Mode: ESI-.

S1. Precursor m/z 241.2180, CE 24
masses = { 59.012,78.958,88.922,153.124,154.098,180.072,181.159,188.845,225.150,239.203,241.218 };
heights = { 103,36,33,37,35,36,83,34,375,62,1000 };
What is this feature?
Ion formula C15H29O2-; adduct and structure open. A better scan would help confirm this. tR 104 s.

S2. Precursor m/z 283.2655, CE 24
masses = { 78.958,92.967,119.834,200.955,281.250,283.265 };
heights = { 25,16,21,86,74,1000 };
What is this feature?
Ion formula probably C18H35O2-. tR 99 s.

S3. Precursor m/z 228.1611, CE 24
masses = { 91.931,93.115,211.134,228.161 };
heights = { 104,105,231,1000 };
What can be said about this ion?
Ion formula probably C12H22NO3-. Likely class: Carboxylic acids and derivatives. (p = 0.76). tR 86 s.
Peak assignments: 211.134 = C12H19O3- (NH3 lost); 228.161 = C12H22NO3- precursor

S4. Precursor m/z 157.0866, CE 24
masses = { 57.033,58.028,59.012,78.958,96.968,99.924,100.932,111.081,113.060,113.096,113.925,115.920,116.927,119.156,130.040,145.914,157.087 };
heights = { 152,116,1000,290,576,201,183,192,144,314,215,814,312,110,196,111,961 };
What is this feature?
Mass differences fit CO2 to 113.096. No confident formula. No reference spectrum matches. The spectrum may be mixed. tR 102 s.

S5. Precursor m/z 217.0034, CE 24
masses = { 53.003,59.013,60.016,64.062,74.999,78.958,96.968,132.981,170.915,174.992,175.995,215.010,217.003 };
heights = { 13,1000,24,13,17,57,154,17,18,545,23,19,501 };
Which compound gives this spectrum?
Mass differences fit C2H2O to 174.992. Ranked ion formulas (unconfirmed): C4H11O6P2- (score 0.81, explains 65%). The first would be C4H12O6P2 as [M-H]-. Under C4H11O6P2-: main product ions: 174.992 C2H9O5P2-, 59.013 C2H3O2-. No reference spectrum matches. tR 127 s.

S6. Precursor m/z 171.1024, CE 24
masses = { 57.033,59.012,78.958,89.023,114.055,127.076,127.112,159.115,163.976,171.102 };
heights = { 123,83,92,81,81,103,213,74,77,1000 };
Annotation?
Ion formula probably C9H15O3-. (p = 0.66) The spectrum may be mixed. tR 108 s.
Peak assignments: 57.033 = C3H5O-; 89.023 = C3H5O3- (C6H10 lost); 127.076 = C7H11O2- (C2H4O lost); 127.112 = C8H15O- (CO2 lost); 171.102 = C9H15O3- precursor

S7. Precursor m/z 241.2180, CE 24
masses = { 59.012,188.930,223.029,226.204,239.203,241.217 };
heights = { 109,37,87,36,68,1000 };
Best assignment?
Ion formula probably C15H29O2-. tR 135 s.

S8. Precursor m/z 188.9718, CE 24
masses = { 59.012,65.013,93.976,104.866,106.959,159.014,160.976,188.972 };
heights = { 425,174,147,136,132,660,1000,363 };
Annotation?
Mass differences fit CO to 160.976. No confident formula. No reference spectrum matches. tR 107 s.

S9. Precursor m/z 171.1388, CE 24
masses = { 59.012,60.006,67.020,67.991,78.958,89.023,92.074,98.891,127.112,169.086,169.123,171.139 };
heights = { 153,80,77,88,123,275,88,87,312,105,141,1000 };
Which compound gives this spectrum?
No confident formula. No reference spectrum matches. The spectrum may be mixed. tR 95 s.

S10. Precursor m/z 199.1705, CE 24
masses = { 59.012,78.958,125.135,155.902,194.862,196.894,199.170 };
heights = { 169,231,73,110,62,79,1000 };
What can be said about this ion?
Ion formula probably C12H23O2-. A better scan would help confirm this. tR 134 s.

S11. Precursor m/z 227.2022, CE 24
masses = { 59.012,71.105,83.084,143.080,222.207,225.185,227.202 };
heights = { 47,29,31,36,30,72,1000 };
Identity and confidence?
Ion formula probably C14H27O2-. tR 93 s.

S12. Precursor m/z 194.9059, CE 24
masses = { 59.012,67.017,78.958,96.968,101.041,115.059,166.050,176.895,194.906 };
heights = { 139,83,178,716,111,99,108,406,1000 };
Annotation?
Likely inorganic or metal-containing ion. (p = 0.80). tR 128 s.

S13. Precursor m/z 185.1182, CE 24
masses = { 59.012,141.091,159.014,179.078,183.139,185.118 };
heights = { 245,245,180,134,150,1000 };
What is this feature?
Ion formula probably C10H17O3-. (p = 0.85) The spectrum may be mixed. tR 129 s.
Peak assignments: 59.012 = C2H3O2-; 141.091 = C8H13O2- (C2H4O lost); 185.118 = C10H17O3- precursor

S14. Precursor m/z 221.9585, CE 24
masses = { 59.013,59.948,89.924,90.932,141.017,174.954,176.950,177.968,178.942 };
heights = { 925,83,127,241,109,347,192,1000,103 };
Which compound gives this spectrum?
Likely inorganic or metal-containing ion. (p = 0.80). tR 104 s.

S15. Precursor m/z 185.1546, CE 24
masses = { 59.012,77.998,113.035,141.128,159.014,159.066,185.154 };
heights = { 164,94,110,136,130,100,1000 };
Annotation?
Ion formula C11H21O2-; adduct and structure open. A better scan would help confirm this. The spectrum may be mixed. tR 133 s.

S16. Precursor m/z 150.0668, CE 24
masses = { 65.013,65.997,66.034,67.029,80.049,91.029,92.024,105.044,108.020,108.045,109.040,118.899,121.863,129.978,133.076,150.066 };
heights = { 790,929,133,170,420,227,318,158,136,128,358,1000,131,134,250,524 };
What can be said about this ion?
Mass differences fit C3H6 to 108.020, CH3NO to 105.044. No confident formula. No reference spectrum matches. tR 95 s.

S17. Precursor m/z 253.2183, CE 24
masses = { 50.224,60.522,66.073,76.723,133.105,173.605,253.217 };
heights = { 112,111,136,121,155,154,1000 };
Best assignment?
Ion formula C16H29O2-; adduct and structure open. A better scan would help confirm this. tR 100 s.

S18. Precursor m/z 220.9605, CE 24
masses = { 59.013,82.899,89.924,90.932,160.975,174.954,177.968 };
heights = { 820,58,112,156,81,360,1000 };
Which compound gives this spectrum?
Likely inorganic or metal-containing ion. (p = 0.80). tR 119 s.

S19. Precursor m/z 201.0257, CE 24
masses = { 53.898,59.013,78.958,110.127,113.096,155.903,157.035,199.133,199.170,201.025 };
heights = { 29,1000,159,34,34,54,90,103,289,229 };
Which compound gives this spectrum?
Ranked ion formulas (unconfirmed): C5H5N4O5- (score 0.12, explains 30%). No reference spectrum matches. tR 100 s.

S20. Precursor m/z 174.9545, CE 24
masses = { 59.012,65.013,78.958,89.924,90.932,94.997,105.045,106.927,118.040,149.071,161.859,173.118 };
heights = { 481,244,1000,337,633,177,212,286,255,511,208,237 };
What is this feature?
Likely inorganic or metal-containing ion. (p = 0.80) The spectrum may be mixed. tR 86 s.

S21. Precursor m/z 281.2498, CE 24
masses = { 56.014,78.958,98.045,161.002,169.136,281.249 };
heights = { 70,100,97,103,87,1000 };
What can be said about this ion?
Ion formula probably C18H33O2-. A better scan would help confirm this. tR 103 s.

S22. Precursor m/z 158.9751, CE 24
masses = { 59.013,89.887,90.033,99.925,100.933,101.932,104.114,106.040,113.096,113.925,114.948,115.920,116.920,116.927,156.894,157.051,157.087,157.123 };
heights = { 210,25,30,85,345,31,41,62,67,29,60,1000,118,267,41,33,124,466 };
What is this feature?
Likely inorganic or metal-containing ion. (p = 0.80). tR 106 s.

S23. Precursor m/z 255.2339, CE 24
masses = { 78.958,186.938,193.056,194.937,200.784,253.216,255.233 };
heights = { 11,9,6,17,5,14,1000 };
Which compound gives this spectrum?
C16H31O2-; most likely C16H32O2 as [M-H]-. No structure assigned. tR 97 s.

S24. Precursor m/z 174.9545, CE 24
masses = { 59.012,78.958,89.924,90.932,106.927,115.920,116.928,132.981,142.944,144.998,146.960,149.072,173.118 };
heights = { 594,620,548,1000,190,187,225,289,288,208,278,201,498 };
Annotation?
Likely inorganic or metal-containing ion. (p = 0.80) The spectrum may be mixed. tR 107 s.

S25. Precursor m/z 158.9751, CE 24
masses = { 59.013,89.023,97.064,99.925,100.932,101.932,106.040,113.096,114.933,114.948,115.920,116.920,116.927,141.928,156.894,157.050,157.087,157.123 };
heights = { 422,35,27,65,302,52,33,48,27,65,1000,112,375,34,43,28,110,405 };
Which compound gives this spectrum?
Likely inorganic or metal-containing ion. (p = 0.80). tR 85 s.

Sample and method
Organism or sample type: Homo sapiens
MS platform: Thermo Q Exactive Orbitrap
Preparation in this study: Cells extracted with cold methanol (2e6 cells/mL), 30 min at -20C, clarified by centrifugation. Reversed-phase UPLC HSS T3, Q Exactive Orbitrap, top10 DDA, positive and negative modes; LipidSearch.
Study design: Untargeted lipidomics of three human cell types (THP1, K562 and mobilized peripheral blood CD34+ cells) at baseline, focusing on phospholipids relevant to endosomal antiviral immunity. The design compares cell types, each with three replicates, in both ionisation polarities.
Sample: strain: K562; material: cultured cells; genotype: IFITM3 overexpression; chromatography: Reversed phase; ACQUITY UPLC HSS T3 (150 x 2.1mm,1.8um)
Project: IFN-inducible phospholipid levels govern endosomal antiviral immunity
Accession: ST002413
